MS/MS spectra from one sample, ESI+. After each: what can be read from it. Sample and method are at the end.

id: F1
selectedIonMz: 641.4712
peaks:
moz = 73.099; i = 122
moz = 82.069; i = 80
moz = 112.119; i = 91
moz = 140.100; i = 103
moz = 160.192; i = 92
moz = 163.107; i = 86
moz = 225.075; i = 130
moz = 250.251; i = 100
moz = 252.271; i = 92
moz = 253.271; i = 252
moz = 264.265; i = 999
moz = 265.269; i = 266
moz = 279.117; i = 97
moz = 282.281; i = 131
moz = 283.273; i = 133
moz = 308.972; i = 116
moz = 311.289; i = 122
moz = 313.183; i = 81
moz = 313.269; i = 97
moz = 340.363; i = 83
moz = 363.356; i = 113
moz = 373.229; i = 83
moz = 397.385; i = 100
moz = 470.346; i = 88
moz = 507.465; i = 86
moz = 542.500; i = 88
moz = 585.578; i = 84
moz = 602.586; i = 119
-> Best ion formula, uncertain: C35H65N2O8+. This ion alone may not settle the call. Much of the strong signal is not assigned to this ion. Retention time: 619 s.

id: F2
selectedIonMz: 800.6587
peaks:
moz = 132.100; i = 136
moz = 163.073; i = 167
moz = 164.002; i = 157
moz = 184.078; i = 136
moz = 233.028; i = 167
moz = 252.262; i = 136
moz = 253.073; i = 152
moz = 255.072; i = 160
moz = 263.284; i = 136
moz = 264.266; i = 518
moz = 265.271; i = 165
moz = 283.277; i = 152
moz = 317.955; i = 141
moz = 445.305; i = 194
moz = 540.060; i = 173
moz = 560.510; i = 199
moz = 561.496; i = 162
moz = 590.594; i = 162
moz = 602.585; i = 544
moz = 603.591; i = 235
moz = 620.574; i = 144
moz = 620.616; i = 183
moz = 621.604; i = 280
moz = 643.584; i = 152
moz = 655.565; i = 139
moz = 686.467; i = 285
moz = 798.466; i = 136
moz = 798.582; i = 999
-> Best ion formula, uncertain: C46H90NO9+. Retention time: 765 s.

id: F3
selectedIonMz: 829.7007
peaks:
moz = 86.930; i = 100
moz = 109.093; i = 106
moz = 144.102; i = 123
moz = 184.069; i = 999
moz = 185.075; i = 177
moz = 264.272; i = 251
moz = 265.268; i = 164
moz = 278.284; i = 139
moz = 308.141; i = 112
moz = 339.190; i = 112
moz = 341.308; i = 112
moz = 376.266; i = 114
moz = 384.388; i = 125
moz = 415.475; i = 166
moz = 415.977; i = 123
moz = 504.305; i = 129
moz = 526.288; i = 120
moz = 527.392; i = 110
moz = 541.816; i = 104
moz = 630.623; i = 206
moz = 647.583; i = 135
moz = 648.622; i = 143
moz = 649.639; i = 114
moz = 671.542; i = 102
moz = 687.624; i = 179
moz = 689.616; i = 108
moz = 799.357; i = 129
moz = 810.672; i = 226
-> Neutral losses: C6H12O6 to 649.639. Low-mass fragments fit 144.102 C7H14NO2+. No formula scored well. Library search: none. Retention time: 435 s.

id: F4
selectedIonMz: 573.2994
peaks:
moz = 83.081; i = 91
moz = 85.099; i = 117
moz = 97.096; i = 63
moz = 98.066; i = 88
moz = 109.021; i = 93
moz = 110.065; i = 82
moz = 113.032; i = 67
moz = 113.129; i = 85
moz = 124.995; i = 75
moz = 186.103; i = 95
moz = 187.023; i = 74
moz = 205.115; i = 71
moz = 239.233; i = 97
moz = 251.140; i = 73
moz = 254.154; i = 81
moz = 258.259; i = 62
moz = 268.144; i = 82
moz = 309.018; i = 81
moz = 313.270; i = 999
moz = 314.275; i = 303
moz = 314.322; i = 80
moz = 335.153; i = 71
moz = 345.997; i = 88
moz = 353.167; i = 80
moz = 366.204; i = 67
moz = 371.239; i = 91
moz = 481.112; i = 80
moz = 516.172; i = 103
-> Likely the lipid LPI 16:0 (C25H49O12P, [M+H]+). A better scan would help confirm this. Confidence 0.70. Retention time: 389 s.
Assigned peaks: 187.023 C7H7O6+; 313.270 C19H37O3+; 371.239 C20H35O6+

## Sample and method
Source given for the study: Homo sapiens
MS platform: maXis
Preparation in this study: Sputum-derived communities cultured in tubes, sectioned by depth, extracted with solvent; LC-MS/MS on a Bruker maXis.
Study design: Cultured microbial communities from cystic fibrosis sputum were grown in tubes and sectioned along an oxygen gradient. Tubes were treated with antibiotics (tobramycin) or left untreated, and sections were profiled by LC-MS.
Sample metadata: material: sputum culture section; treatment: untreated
Dataset: 3D WinCF Tubes
